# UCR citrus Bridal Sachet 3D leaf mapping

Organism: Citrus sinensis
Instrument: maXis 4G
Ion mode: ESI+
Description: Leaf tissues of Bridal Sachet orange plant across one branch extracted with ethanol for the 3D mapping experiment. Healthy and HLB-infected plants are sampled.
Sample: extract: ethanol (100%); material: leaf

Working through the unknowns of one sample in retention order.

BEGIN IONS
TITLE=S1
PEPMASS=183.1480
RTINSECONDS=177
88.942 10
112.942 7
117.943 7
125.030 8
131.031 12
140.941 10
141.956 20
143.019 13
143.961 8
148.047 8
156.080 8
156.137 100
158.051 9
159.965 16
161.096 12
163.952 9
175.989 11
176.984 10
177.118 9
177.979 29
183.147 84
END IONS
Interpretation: The ion is C10H19N2O+. This scan alone may not settle the call.

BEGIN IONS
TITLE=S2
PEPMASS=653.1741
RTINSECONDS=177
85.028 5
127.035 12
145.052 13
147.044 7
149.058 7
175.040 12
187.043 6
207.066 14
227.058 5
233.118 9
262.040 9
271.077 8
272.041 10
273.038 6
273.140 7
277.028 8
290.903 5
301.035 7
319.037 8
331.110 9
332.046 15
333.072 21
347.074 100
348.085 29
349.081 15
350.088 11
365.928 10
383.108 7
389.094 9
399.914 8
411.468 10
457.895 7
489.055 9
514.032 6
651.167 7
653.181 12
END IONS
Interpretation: Likely formula C29H32O17 ([M+H]+, ion C29H33O17+). This scan alone may not settle the call.
Peak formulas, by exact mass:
- 389.094 = C12H21O14+
- 383.108 = C21H19O7+
- 347.074 = C17H15O8+
- 333.072 = C20H13O5+
- 331.110 = C25H15O+
- 301.035 = C15H9O7+
- 273.038 = C14H9O6+
- 233.118 = C14H17O3+
- 207.066 = C11H11O4+
- 187.043 = C4H11O8+
- 149.058 = C9H9O2+
- 147.044 = C9H7O2+
- 85.028 = C4H5O2+

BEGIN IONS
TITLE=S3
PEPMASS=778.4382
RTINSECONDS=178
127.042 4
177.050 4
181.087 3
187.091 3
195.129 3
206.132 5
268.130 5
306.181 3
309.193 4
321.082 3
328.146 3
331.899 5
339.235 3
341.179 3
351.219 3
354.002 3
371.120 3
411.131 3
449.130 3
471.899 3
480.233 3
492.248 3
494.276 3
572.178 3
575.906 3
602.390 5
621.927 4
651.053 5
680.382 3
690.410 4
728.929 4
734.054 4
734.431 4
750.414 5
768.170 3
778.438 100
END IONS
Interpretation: Best ion formula, uncertain: C32H69NNaO18+. This ion alone may not settle the call.

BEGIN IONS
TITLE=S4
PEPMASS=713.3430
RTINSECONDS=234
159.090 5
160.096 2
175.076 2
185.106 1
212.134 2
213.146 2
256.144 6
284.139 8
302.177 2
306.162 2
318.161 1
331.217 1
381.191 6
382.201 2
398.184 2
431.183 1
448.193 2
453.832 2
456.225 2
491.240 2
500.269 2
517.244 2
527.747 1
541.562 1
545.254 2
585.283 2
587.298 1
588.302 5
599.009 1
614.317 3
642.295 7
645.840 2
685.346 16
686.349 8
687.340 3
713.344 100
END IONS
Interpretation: Likely formula C37H44N8O7 ([M+H]+, ion C37H45N8O7+). Likely class: Carboxylic acids and derivatives. This scan alone may not settle the call.
Peak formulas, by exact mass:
- 713.344 = precursor
- 685.346 = C36H45N8O6+ loss of CO
- 318.161 = C20H20N3O+
- 306.162 = C19H20N3O+
- 302.177 = C7H24N7O6+
- 284.139 = C16H18N3O2+
- 256.144 = C15H18N3O+
- 212.134 = C5H18N5O4+
- 185.106 = C12H13N2+
- 175.076 = C11H11O2+
- 160.096 = C7H14NO3+
- 159.090 = C10H11N2+
Candidates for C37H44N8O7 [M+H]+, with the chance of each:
- CC1NC(=O)CNC(=O)CNC(=O)C(Cc2ccccc2)NC(=O)C(Cc2c[nH]c3ccccc23)NC(=O)C2CCCN2C(=O)C2CCCN2C1=O (in silico) (0.19)
- not listed (0.81)

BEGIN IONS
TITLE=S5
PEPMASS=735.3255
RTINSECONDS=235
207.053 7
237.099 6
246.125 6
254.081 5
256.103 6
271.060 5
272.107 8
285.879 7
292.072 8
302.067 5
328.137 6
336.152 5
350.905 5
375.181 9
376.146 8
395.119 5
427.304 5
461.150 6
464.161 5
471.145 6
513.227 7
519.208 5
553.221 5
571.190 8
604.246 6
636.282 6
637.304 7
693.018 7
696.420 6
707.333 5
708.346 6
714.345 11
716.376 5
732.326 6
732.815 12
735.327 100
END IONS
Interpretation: Best ion formula, uncertain: C37H44N8NaO7+. This scan alone may not settle the call.

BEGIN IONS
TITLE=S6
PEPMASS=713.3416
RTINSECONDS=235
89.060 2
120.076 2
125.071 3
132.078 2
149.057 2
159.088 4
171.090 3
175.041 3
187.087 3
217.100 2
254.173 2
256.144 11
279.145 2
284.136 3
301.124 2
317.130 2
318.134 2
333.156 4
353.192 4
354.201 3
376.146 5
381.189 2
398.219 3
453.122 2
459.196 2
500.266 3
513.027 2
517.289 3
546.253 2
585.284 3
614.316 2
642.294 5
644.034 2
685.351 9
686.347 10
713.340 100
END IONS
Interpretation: Likely formula C37H44N8O7 ([M+H]+, ion C37H45N8O7+). This scan alone may not settle the call.
Peak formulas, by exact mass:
- 713.340 = precursor
- 642.294 = C35H40N5O7+ loss of C2H5N3
- 453.122 = C19H17N8O6+
- 256.144 = C15H18N3O+
- 187.087 = C11H11N2O+
- 171.090 = C11H11N2+
- 159.088 = C5H11N4O2+
- 125.071 = C6H9N2O+
- 120.076 = C3H10N3O2+
Candidates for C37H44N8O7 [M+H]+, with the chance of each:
- CC1NC(=O)CNC(=O)CNC(=O)C(Cc2ccccc2)NC(=O)C(Cc2c[nH]c3ccccc23)NC(=O)C2CCCN2C(=O)C2CCCN2C1=O (in silico) (0.19)
- not listed (0.81)

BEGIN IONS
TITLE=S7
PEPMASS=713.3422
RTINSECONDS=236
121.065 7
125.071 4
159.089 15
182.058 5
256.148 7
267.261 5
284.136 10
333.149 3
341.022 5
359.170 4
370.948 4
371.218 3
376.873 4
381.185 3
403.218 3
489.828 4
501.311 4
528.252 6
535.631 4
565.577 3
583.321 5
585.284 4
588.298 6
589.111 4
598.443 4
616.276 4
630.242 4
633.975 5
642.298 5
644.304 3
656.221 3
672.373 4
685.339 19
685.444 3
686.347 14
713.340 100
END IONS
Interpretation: Likely formula C37H44N8O7 ([M+H]+, ion C37H45N8O7+). Likely class: Carboxylic acids and derivatives. This scan alone may not settle the call.
Peak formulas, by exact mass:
- 713.340 = precursor
- 685.339 = C36H45N8O6+ loss of CO
- 644.304 = C35H42N5O7+ loss of C2H3N3
- 642.298 = C34H40N7O6+ loss of C3H5NO
- 616.276 = C33H38N5O7+ loss of C4H7N3
- 125.071 = C6H9N2O+
- 121.065 = C8H9O+
Candidates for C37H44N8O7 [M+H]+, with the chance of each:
- CC1NC(=O)CNC(=O)CNC(=O)C(Cc2ccccc2)NC(=O)C(Cc2c[nH]c3ccccc23)NC(=O)C2CCCN2C(=O)C2CCCN2C1=O (in silico) (0.19)
- not listed (0.81)

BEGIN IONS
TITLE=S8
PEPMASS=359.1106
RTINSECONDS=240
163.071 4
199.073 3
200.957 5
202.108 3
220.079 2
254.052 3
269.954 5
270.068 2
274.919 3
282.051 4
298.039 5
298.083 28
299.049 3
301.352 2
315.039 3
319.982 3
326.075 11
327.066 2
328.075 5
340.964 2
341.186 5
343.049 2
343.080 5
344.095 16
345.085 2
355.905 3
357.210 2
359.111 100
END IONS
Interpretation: Likely formula C19H18O7 ([M+H]+, ion C19H19O7+).

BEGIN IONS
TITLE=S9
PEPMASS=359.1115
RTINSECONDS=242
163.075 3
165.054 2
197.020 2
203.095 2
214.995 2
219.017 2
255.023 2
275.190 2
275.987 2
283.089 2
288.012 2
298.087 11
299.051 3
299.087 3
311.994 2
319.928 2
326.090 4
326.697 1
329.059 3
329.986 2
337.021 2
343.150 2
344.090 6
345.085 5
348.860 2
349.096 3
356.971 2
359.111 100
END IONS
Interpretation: Best ion formula, uncertain: C19H19O7+.

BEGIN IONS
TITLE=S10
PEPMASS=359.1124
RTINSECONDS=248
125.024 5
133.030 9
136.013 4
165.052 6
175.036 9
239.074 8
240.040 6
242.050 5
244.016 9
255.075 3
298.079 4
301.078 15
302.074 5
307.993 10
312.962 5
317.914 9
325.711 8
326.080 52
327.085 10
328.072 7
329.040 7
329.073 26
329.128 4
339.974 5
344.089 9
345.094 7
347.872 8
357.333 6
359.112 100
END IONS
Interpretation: Best ion formula, uncertain: C19H19O7+.

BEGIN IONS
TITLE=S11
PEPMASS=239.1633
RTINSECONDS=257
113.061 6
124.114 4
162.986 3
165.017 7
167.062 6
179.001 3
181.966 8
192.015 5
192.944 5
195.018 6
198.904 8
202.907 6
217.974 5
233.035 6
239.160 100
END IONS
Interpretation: The ion is C12H24NaO3+. This ion alone may not settle the call.

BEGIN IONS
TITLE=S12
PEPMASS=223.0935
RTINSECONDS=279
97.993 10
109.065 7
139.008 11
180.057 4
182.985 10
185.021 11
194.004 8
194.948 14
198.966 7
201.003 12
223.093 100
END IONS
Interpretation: Best ion formula, uncertain: C10H16NaO4+. This ion alone may not settle the call.

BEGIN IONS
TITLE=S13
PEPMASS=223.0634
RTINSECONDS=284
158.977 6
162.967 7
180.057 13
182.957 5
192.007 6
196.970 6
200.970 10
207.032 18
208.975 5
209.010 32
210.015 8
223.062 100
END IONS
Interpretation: Reads as siloxane background ion. This scan alone may not settle the call.

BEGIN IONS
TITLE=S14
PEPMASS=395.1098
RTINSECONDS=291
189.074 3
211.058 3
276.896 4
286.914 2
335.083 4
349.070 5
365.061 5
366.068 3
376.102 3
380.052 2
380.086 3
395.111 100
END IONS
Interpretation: Best ion formula, uncertain: C20H20NaO7+.
Peak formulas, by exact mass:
- 395.111 = precursor
- 365.061 = C18H14NaO7+ loss of C2H6
- 349.070 = C18H14NaO6+ loss of C2H6O
Candidates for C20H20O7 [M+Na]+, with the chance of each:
- Quercetin Pentamethyl Ether, COc1cc(OC)c2c(=O)c(OC)c(-c3ccc(OC)c(OC)c3)oc2c1 (0.06)
- Tangeritin, COc1ccc(-c2cc(=O)c3c(OC)c(OC)c(OC)c(OC)c3o2)cc1 (0.03)
- COc1ccc(-c2oc3cc(CO)cc(OC)c3c(=O)c2OC)cc1OC (0.03)
- not listed (0.88)

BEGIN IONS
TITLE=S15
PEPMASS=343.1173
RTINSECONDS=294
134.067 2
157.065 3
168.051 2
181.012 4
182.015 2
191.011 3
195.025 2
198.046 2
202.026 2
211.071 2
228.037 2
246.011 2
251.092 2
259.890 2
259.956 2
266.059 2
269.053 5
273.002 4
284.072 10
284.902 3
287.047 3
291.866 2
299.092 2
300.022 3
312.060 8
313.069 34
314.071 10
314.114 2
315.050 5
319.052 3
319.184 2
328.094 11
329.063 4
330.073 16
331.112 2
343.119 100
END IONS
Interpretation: Likely formula C19H18O6 ([M+H]+, ion C19H19O6+).

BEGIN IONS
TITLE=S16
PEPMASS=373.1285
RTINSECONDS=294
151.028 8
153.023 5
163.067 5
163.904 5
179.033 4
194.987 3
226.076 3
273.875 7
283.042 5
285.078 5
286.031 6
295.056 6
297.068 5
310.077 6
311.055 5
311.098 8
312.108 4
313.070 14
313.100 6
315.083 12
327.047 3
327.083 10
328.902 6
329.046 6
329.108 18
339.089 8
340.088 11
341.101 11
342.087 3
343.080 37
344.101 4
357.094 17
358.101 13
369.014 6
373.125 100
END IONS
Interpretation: Likely formula C20H20O7 ([M+H]+, ion C20H21O7+).
